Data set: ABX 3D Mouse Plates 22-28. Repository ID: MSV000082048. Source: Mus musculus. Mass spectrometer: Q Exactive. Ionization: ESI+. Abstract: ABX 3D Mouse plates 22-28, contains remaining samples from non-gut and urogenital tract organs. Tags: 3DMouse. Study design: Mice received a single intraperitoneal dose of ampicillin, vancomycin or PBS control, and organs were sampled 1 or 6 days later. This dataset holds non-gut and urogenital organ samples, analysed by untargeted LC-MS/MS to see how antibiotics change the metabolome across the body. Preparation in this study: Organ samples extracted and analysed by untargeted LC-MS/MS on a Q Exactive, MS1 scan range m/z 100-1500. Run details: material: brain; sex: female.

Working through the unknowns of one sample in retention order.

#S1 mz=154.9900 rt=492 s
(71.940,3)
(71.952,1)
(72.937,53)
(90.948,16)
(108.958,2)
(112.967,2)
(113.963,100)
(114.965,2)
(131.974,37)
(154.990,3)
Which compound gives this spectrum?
Reads as inorganic or metal-containing ion.

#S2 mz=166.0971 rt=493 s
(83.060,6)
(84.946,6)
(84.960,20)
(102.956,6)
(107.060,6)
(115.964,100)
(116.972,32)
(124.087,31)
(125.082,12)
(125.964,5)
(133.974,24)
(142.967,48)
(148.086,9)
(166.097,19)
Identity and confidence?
Best ion formula, uncertain: C8H12N3O+. Some main peaks are unassigned, so the spectrum may be mixed.

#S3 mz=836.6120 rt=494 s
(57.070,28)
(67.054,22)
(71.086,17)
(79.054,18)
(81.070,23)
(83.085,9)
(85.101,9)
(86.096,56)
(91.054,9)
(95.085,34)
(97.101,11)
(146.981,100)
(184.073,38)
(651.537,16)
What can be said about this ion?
Likely the lipid PC 38:2 (C46H88NO8P, [M+Na]+). Another ion of the same compound would help confirm this.
Peak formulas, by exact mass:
- 57.070 C4H9+
- 67.054 C5H7+
- 71.086 C5H11+
- 79.054 C6H7+
- 81.070 C6H9+
- 83.085 C6H11+
- 85.101 C6H13+
- 86.096 C5H12N+
- 91.054 C7H7+
- 95.085 C7H11+
- 97.101 C7H13+
- 146.981 C2H5NaO4P+

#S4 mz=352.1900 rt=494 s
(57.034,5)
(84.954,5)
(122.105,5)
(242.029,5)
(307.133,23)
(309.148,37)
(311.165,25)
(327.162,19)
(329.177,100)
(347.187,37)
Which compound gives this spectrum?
Neutral losses: C2H7N to 307.133. Low-mass fragments fit 57.034 C3H5O+.

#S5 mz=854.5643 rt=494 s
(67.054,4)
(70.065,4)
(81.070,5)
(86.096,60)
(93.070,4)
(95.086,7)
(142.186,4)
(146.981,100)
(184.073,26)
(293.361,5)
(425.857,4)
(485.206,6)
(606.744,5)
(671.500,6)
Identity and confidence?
Tentatively the lipid PC 40:7 (C48H82NO8P, [M+Na]+).
Peak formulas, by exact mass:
- 81.070 C6H9+
- 86.096 C5H12N+
- 95.086 C7H11+
- 146.981 C2H5NaO4P+
- 485.206 C25H35NaO6P+

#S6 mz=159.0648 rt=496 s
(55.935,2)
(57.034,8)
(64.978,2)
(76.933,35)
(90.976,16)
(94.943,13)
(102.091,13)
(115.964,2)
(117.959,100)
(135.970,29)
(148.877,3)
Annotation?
Reads as inorganic or metal-containing ion.

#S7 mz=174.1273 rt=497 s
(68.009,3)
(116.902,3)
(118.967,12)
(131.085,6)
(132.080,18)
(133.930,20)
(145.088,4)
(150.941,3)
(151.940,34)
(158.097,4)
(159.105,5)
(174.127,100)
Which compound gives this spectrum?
Ion C12H16N+, likely [M+H]+ of C12H15N; structure open.

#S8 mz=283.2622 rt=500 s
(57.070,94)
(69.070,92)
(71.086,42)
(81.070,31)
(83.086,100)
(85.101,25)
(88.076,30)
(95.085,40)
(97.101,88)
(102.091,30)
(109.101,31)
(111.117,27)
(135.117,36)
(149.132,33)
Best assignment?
Ion C18H35O2+, likely [M+H]+ of C18H34O2; structure open.
Peak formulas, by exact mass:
- 57.070 C4H9+
- 69.070 C5H9+
- 71.086 C5H11+
- 81.070 C6H9+
- 83.086 C6H11+
- 85.101 C6H13+ (loss of C12H22O2)
- 95.085 C7H11+ (loss of C11H24O2)
- 97.101 C7H13+ (loss of C11H22O2)
- 109.101 C8H13+ (loss of C10H22O2)
- 111.117 C8H15+ (loss of C10H20O2)
- 135.117 C10H15+ (loss of C8H20O2)
- 149.132 C11H17+ (loss of C7H18O2)

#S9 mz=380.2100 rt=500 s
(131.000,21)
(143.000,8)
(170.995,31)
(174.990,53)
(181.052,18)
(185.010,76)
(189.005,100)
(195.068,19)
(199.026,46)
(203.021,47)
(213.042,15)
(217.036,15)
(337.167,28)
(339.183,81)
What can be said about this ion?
Reads as metal adduct ion.

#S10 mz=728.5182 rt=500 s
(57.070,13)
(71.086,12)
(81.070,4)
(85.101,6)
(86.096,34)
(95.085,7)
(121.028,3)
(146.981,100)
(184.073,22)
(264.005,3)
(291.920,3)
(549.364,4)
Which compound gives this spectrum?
Best ion formula, uncertain: C38H76NNaO8P+.
Peak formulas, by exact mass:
- 57.070 C4H9+
- 71.086 C5H11+
- 81.070 C6H9+
- 85.101 C6H13+
- 86.096 C5H12N+
- 95.085 C7H11+
- 146.981 C2H5NaO4P+

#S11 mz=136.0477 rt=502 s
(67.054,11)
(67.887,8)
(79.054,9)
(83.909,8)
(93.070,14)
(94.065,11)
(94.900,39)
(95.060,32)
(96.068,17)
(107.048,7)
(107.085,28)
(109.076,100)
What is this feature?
Low-mass fragments fit 67.054 C5H7+.

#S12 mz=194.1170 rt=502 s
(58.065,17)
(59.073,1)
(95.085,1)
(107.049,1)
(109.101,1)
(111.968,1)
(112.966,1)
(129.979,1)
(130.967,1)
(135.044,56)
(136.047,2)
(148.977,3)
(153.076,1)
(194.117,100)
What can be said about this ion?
[M]+ of C11H16NO2; best candidate, uncertain: (4-carboxyphenyl)methyl-trimethylazanium, C[N+](C)(C)Cc1ccc(C(=O)O)cc1.
Peak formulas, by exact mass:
- 58.065 C3H8N+ (loss of C8H8O2)
- 135.044 C8H7O2+ (loss of C3H9N)
- 194.117 precursor
Chance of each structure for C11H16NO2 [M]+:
- (4-carboxyphenyl)methyl-trimethylazanium, C[N+](C)(C)Cc1ccc(C(=O)O)cc1 (0.58)
- (3-carboxyphenyl)methyl-trimethylazanium, C[N+](C)(C)Cc1cccc(C(=O)O)c1 (0.06)
- other (0.36)

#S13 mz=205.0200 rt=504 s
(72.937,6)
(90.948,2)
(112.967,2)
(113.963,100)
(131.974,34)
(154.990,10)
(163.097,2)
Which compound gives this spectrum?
Reads as inorganic or metal-containing ion.

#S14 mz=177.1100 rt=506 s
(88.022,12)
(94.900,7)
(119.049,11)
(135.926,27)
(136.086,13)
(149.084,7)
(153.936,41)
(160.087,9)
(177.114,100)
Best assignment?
Not annotated.

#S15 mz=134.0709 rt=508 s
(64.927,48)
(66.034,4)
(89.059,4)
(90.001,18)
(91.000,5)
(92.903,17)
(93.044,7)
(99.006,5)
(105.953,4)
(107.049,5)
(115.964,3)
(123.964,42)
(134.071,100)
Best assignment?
Reads as inorganic or metal-containing ion.
